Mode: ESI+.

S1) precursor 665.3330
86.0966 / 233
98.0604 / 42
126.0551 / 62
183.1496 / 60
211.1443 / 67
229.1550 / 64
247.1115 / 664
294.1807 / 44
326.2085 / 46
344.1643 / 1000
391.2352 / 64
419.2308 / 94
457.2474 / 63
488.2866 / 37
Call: By mass alone: 126.0551 C6H8NO2+, 86.0966 C5H12N+. Possible markers: 86.0966 (leucine or isoleucine immonium). Retention 164 s.

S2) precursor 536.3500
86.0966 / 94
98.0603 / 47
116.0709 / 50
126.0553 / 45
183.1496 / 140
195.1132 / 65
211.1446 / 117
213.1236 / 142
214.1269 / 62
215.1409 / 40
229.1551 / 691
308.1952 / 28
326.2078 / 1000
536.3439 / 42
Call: By mass alone: 116.0709 C5H10NO2+, 86.0966 C5H12N+. Retention 158 s.

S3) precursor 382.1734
86.0965 / 20
138.0527 / 167 C5H9NNaO2+
188.0684 / 189 C9H11NNaO2+
198.0527 / 106 C10H9NNaO2+
267.1097 / 29 C14H16N2NaO2+
285.1213 / 690 C14H18N2NaO3+ loss of C5H7NO
382.1742 / 1000 C19H25N3NaO4+ precursor
Call: Likely Pro-Phe-Pro, O=C(NC(Cc1ccccc1)C(=O)N1CCCC1C(=O)O)C1CCCN1 or a close isomer (C19H25N3O4, [M+Na]+). Likely class: Polypeptides. Estimated probability 0.72. Retention 128 s.
Structure candidates for C19H25N3O4 [M+Na]+, most likely first: Pro-Phe-Pro, O=C(NC(Cc1ccccc1)C(=O)N1CCCC1C(=O)O)C1CCCN1: 72%; Phe-Pro-Pro, NC(Cc1ccccc1)C(=O)N1CCCC1C(=O)N1CCCC1C(=O)O: 6%; not listed: 22%

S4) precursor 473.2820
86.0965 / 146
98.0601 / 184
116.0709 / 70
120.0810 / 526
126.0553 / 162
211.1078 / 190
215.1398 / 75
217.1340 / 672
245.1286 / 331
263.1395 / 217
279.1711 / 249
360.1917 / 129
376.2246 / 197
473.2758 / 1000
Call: By mass alone: 126.0553 C6H8NO2+, 120.0810 C8H10N+, 116.0709 C5H10NO2+, 86.0965 C5H12N+. Possible markers: 120.0810 (phenylalanine immonium), 86.0965 (leucine or isoleucine immonium). Retention 169 s.

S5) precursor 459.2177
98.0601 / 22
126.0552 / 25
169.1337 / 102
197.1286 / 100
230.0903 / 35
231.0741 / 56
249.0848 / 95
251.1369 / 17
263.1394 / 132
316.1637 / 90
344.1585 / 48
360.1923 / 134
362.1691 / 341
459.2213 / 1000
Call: By mass alone: 126.0552 C6H8NO2+, 98.0601 C5H8NO+. Retention 142 s.

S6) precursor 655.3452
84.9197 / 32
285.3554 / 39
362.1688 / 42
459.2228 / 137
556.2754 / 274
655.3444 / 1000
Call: C31H48N6NaO8+; most likely C31H48N6O8 as [M+Na]+. No structure assigned. Another ion of the same compound would help confirm this. Estimated probability 0.76. Retention 166 s.

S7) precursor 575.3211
91.9016 / 21
222.1225 / 26
229.1554 / 44
235.1063 / 39 C10H16N2NaO3+
268.1282 / 39
345.2246 / 20
348.1902 / 24 C16H27N3NaO4+
365.1402 / 19
365.1796 / 103
365.2550 / 20
396.1983 / 20
445.2047 / 34 C20H30N4NaO6+
462.2326 / 359 C20H33N5NaO6+
575.3177 / 1000 C26H44N6NaO7+ precursor
Call: [M+Na]+ of C26H44N6O7; a weak lead is CCC(C)C(NC(=O)C(N)CC(N)=O)C(=O)N1CCCC1C(=O)N1CCCC1C(=O)NC(CC(C)C)C(=O)O or something close to it. Likely class: Polypeptides. Estimated probability 0.52. Retention 162 s.
Structure candidates for C26H44N6O7 [M+Na]+, most likely first: CCC(C)C(NC(=O)C(N)CC(N)=O)C(=O)N1CCCC1C(=O)N1CCCC1C(=O)NC(CC(C)C)C(=O)O: 43%; CCC(C)C(NC(=O)C1CCCN1C(=O)C1CCCN1C(=O)C(NC(=O)C(N)CC(N)=O)C(C)CC)C(=O)O (in silico): 3%; not listed: 54%

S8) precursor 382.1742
84.0809 / 34 C5H10N+
86.0967 / 22
138.0527 / 192 C5H9NNaO2+
188.0684 / 194 C9H11NNaO2+
198.0527 / 116 C10H9NNaO2+
244.1660 / 18
267.1103 / 33 C14H16N2NaO2+
285.1214 / 807 C14H18N2NaO3+ loss of C5H7NO
382.1742 / 1000 C19H25N3NaO4+ precursor
Call: Likely Pro-Phe-Pro, O=C(NC(Cc1ccccc1)C(=O)N1CCCC1C(=O)O)C1CCCN1 or a close isomer (C19H25N3O4, [M+Na]+). Likely class: Polypeptides. Estimated probability 0.71. Retention 136 s.
Structure candidates for C19H25N3O4 [M+Na]+, most likely first: Pro-Phe-Pro, O=C(NC(Cc1ccccc1)C(=O)N1CCCC1C(=O)O)C1CCCN1: 71%; Phe-Pro-Pro, NC(Cc1ccccc1)C(=O)N1CCCC1C(=O)N1CCCC1C(=O)O: 6%; not listed: 23%

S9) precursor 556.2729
120.0812 / 38 C8H10N+
136.0760 / 20 C8H10NO+
138.0527 / 33 C5H9NNaO2+
230.1587 / 26 C7H21N5NaO2+
231.0742 / 26 C10H12N2NaO3+
235.1054 / 29 C10H16N2NaO3+
245.1137 / 151 C10H17N2O5+
246.1170 / 83 C6H17N5NaO4+
249.0841 / 25
316.1635 / 47
344.1595 / 22
362.1693 / 119
459.2220 / 303
556.2748 / 1000 C26H39N5NaO7+ precursor
Call: Best ion formula, uncertain: C26H39N5NaO7+. Estimated probability 0.73. Retention 140 s.

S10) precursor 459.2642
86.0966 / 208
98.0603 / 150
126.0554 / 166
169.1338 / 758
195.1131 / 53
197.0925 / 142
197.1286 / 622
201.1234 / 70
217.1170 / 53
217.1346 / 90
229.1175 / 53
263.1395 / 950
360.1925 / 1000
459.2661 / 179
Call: By mass alone: 126.0554 C6H8NO2+, 98.0603 C5H8NO+, 86.0966 C5H12N+. Possible markers: 86.0966 (leucine or isoleucine immonium). Retention 153 s.

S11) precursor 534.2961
86.0966 / 179 C5H12N+
116.0708 / 141 C5H10NO2+
159.0919 / 33
181.0978 / 28
183.1494 / 47 C10H19N2O+
209.0925 / 28
211.1442 / 95 C11H19N2O2+
213.1237 / 1000 C10H17N2O3+
326.2078 / 93 C16H28N3O4+
Call: C26H40N5O7+; most likely C26H39N5O7 as [M+H]+. No structure assigned. This scan alone may not settle the call. Estimated probability 0.87. Retention 142 s.

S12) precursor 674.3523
217.1352 / 36
274.1523 / 47
333.1909 / 160
343.1759 / 47
361.1895 / 59 C21H26N2NaO2+
476.2492 / 43
555.2916 / 98
556.2731 / 102
573.3018 / 112
594.3362 / 32
612.3501 / 207 C29H47N7NaO6+ loss of CH2O3
656.3397 / 325 C30H47N7NaO8+ loss of H2O
657.3223 / 269 C30H46N6NaO9+ loss of NH3
674.3499 / 1000 C30H49N7NaO9+ precursor
Call: Best ion formula, uncertain: C30H49N7NaO9+. Estimated probability 0.64. Retention 127 s.

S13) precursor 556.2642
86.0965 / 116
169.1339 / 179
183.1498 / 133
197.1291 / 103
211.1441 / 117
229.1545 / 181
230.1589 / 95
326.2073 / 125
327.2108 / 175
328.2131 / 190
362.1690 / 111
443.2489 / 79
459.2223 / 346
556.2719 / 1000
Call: By mass alone: 169.1339 C9H17N2O+, 86.0965 C5H12N+. Possible markers: 86.0965 (leucine or isoleucine immonium). Retention 153 s.

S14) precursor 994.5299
86.0968 / 106 C5H12N+
116.0708 / 249 C5H10NO2+
120.0810 / 131 C8H10N+
217.1179 / 268 C9H17N2O4+
217.1344 / 834 C13H17N2O+
245.1290 / 786 C14H17N2O2+
263.1400 / 123 C14H19N2O3+
296.1608 / 78
314.1716 / 1000
360.1928 / 418
419.2292 / 75
427.2552 / 101
617.3314 / 144
635.3392 / 72
Call: Best ion formula, uncertain: C42H76N9O18+. Another ion of the same compound would help confirm this. Estimated probability 0.67. Retention 135 s.

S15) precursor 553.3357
86.0966 / 65 C5H12N+
98.0601 / 29
126.0550 / 50 C6H8NO2+
155.1180 / 28
183.1130 / 28
195.1129 / 37
200.1394 / 122 C9H18N3O2+
229.1550 / 581 C11H21N2O3+
325.1870 / 24
326.2078 / 1000 C16H28N3O4+
Call: [M+H]+ of C26H44N6O7; a weak lead is CCC(C)C(NC(=O)C(N)CC(N)=O)C(=O)N1CCCC1C(=O)N1CCCC1C(=O)NC(CC(C)C)C(=O)O or something close to it. Likely class: Polypeptides. Estimated probability 0.53. Retention 150 s.
Structure candidates for C26H44N6O7 [M+H]+, most likely first: CCC(C)C(NC(=O)C(N)CC(N)=O)C(=O)N1CCCC1C(=O)N1CCCC1C(=O)NC(CC(C)C)C(=O)O: 30%; CCC(C)C(NC(=O)C1CCCN1C(=O)C1CCCN1C(=O)C(NC(=O)C(N)CC(N)=O)C(C)CC)C(=O)O (in silico): 10%; not listed: 60%

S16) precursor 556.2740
86.0966 / 44 C5H12N+
183.1498 / 37 C10H19N2O+
229.1552 / 121 C11H21N2O3+
230.1586 / 82 C7H21N5NaO2+
231.1600 / 54
235.1055 / 32 C10H16N2NaO3+
249.0840 / 31
316.1637 / 59 C15H23N3NaO3+
326.2074 / 84 C16H28N3O4+
327.2111 / 144
328.2136 / 134
362.1687 / 113
459.2220 / 292
556.2740 / 1000 C26H39N5NaO7+ precursor
Call: Best ion formula, uncertain: C26H39N5NaO7+. This scan alone may not settle the call. Estimated probability 0.66. Retention 157 s.

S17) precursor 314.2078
86.0966 / 187 C5H12N+
98.0966 / 132 C6H12N+
112.1122 / 210 C7H14N+
116.0707 / 28
141.1387 / 77 C8H17N2+
144.0810 / 33
155.1181 / 497 C8H15N2O+
169.1338 / 263 C9H17N2O+
197.1287 / 331 C10H17N2O2+
201.1236 / 1000 C9H17N2O3+
217.0981 / 25
314.2081 / 106 C15H28N3O4+ precursor
Call: C15H28N3O4+; most likely C15H27N3O4 as [M+H]+. No structure assigned. Likely class: Carboxylic acids and derivatives. Estimated probability 0.70. Retention 127 s.

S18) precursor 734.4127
86.0967 / 277 C5H12N+
171.1133 / 163 C8H15N2O2+
181.0978 / 163 C9H13N2O2+
199.1080 / 152 C9H15N2O3+
219.1343 / 125 C9H19N2O4+
268.1656 / 148 C13H22N3O3+
278.1505 / 214 C14H20N3O3+
296.1607 / 176
316.1881 / 261
342.1815 / 133 C19H24N3O3+
343.1847 / 172
391.2344 / 110
395.2293 / 150
413.2407 / 1000
Call: Best ion formula, uncertain: C35H56N7O10+. Estimated probability 0.55. Retention 171 s.

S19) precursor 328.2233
86.0967 / 437 C5H12N+
116.0708 / 1000 C5H10NO2+
127.0868 / 21
181.0972 / 39
185.1652 / 515 C10H21N2O+
197.0929 / 35
213.1601 / 220 C11H21N2O2+
229.1551 / 39
Call: [M+H]+ of C16H29N3O4; a weak lead is Leu-Val-Pro, CC(C)CC(N)C(=O)NC(C(=O)N1CCCC1C(=O)O)C(C)C or something close to it. Likely class: Carboxylic acids and derivatives. Estimated probability 0.52. Retention 149 s.
Structure candidates for C16H29N3O4 [M+H]+, most likely first: Ile-Val-Pro, CCC(C)C(N)C(=O)NC(C(=O)N1CCCC1C(=O)O)C(C)C: 10%; Val-Ile-Pro, CCC(C)C(NC(=O)C(N)C(C)C)C(=O)N1CCCC1C(=O)O: 8%; Leu-Val-Pro, CC(C)CC(N)C(=O)NC(C(=O)N1CCCC1C(=O)O)C(C)C: 6%; Val-Leu-Pro, CC(C)CC(NC(=O)C(N)C(C)C)C(=O)N1CCCC1C(=O)O: 4%; not listed: 72%

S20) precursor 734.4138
86.0966 / 282 C5H12N+
98.0599 / 104 C5H8NO+
126.0551 / 126 C6H8NO2+
171.1132 / 182 C8H15N2O2+
199.1078 / 200 C9H15N2O3+
219.1339 / 90 C9H19N2O4+
268.1656 / 167 C13H22N3O3+
278.1498 / 231 C14H20N3O3+
296.1608 / 195
316.1853 / 185 C12H24N6O4+•
391.2355 / 92 C20H31N4O4+
395.2301 / 161
413.2398 / 1000
419.2288 / 117
Call: Best ion formula, uncertain: C35H56N7O10+. Estimated probability 0.55. Retention 160 s.

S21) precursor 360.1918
86.0966 / 33
116.0707 / 334 C5H10NO2+
120.0809 / 208 C8H10N+
217.1339 / 1000 C13H17N2O+
245.1288 / 444 C14H17N2O2+
263.1392 / 143 C14H19N2O3+ loss of C5H7NO
360.1918 / 47 C19H26N3O4+ precursor
Call: Likely Pro-Phe-Pro, O=C(NC(Cc1ccccc1)C(=O)N1CCCC1C(=O)O)C1CCCN1 or a close isomer (C19H25N3O4, [M+H]+). Likely class: Polypeptides. Estimated probability 0.74. Retention 133 s.
Structure candidates for C19H25N3O4 [M+H]+, most likely first: Pro-Phe-Pro, O=C(NC(Cc1ccccc1)C(=O)N1CCCC1C(=O)O)C1CCCN1: 74%; Phe-Pro-Pro, NC(Cc1ccccc1)C(=O)N1CCCC1C(=O)N1CCCC1C(=O)O: 8%; not listed: 18%

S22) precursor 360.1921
116.0708 / 297 C5H10NO2+
120.0810 / 188 C8H10N+
217.1340 / 1000 C13H17N2O+
245.1289 / 448 C14H17N2O2+
263.1395 / 120 C14H19N2O3+ loss of C5H7NO
360.1926 / 38 C19H26N3O4+ precursor
Call: Likely Pro-Phe-Pro, O=C(NC(Cc1ccccc1)C(=O)N1CCCC1C(=O)O)C1CCCN1 or a close isomer (C19H25N3O4, [M+H]+). Estimated probability 0.74. Retention 139 s.
Structure candidates for C19H25N3O4 [M+H]+, most likely first: Pro-Phe-Pro, O=C(NC(Cc1ccccc1)C(=O)N1CCCC1C(=O)O)C1CCCN1: 74%; Phe-Pro-Pro, NC(Cc1ccccc1)C(=O)N1CCCC1C(=O)N1CCCC1C(=O)O: 8%; not listed: 18%

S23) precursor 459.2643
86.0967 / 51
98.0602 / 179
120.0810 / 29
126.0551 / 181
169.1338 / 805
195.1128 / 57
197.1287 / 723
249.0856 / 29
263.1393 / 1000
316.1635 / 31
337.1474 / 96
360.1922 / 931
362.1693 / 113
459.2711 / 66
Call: By mass alone: 169.1338 C9H17N2O+, 126.0551 C6H8NO2+, 98.0602 C5H8NO+, 86.0967 C5H12N+. Retention 148 s.

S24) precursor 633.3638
86.0966 / 166 C5H12N+
98.0602 / 38
126.0551 / 54 C6H8NO2+
169.1343 / 33
183.1497 / 47 C10H19N2O+
195.1124 / 52 C10H15N2O2+
211.1449 / 79 C11H19N2O2+
215.1394 / 612 C10H19N2O3+
266.1869 / 54 C14H24N3O2+
294.1815 / 51 C15H24N3O3+
312.1921 / 1000 C15H26N3O4+
391.2331 / 53
419.2273 / 57
425.2772 / 70 C21H37N4O5+
Call: C31H49N6O8+; most likely C31H48N6O8 as [M+H]+. No structure assigned. Estimated probability 0.82. Retention 165 s.

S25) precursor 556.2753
120.0809 / 27 C8H10N+
136.0757 / 29 C8H10NO+
138.0524 / 24 C5H9NNaO2+
229.1548 / 22 C11H21N2O3+
230.0900 / 21 C10H13N3NaO2+
235.1059 / 32 C10H16N2NaO3+
245.1136 / 152 C10H17N2O5+
246.1167 / 75
249.0844 / 33
316.1647 / 47
344.1589 / 24 C16H23N3NaO4+
362.1692 / 122
459.2219 / 273
556.2748 / 1000 C26H39N5NaO7+ precursor
Call: Best ion formula, uncertain: C26H39N5NaO7+. Estimated probability 0.73. Retention 140 s.

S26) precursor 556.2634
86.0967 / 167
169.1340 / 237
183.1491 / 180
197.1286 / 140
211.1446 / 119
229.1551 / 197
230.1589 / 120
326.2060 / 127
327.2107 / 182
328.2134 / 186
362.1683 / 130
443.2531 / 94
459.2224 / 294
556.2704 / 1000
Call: By mass alone: 169.1340 C9H17N2O+, 86.0967 C5H12N+. Possible markers: 86.0967 (leucine or isoleucine immonium). Retention 154 s.

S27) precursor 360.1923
98.0602 / 20
116.0707 / 324 C5H10NO2+
120.0809 / 210 C8H10N+
126.0552 / 23
217.1340 / 1000 C13H17N2O+
245.1288 / 431 C14H17N2O2+
263.1394 / 334 C14H19N2O3+ loss of C5H7NO
360.1921 / 155 C19H26N3O4+ precursor
Call: Likely Pro-Phe-Pro, O=C(NC(Cc1ccccc1)C(=O)N1CCCC1C(=O)O)C1CCCN1 or a close isomer (C19H25N3O4, [M+H]+). Estimated probability 0.74. Retention 127 s.
Structure candidates for C19H25N3O4 [M+H]+, most likely first: Pro-Phe-Pro, O=C(NC(Cc1ccccc1)C(=O)N1CCCC1C(=O)O)C1CCCN1: 74%; Phe-Pro-Pro, NC(Cc1ccccc1)C(=O)N1CCCC1C(=O)N1CCCC1C(=O)O: 8%; not listed: 18%

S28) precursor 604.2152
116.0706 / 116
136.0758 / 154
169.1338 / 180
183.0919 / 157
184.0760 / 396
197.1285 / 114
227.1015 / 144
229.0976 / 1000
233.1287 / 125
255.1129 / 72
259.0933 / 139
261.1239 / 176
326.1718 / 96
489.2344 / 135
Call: By mass alone: 169.1338 C9H17N2O+, 116.0706 C5H10NO2+. Retention 144 s.

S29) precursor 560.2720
120.0810 / 263 C8H10N+
141.1024 / 281 C7H13N2O+
148.0604 / 32
169.0975 / 325 C8H13N2O2+
192.1013 / 28
217.1342 / 68 C13H17N2O+
227.1028 / 22
245.1132 / 1000 C10H17N2O5+
298.1553 / 32
316.1664 / 81 C17H22N3O3+
392.1821 / 143 C19H26N3O6+
560.2719 / 209 C27H38N5O8+ precursor
Call: Likely CC(N)C(=O)N1CCCC1C(=O)NC(Cc1ccccc1)C(=O)N1CCCC1C(=O)NC(CCC(=O)O)C(=O)O or a close isomer (C27H37N5O8, [M+H]+). Likely class: Polypeptides. Estimated probability 0.77. Retention 134 s.
Structure candidates for C27H37N5O8 [M+H]+, most likely first: CC(N)C(=O)N1CCCC1C(=O)NC(Cc1ccccc1)C(=O)N1CCCC1C(=O)NC(CCC(=O)O)C(=O)O: 77%; not listed: 23%

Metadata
Source: Bacillus subtilis
Instrument: Q Exactive
Study: Bacillus-Fungus interaction IV
Repository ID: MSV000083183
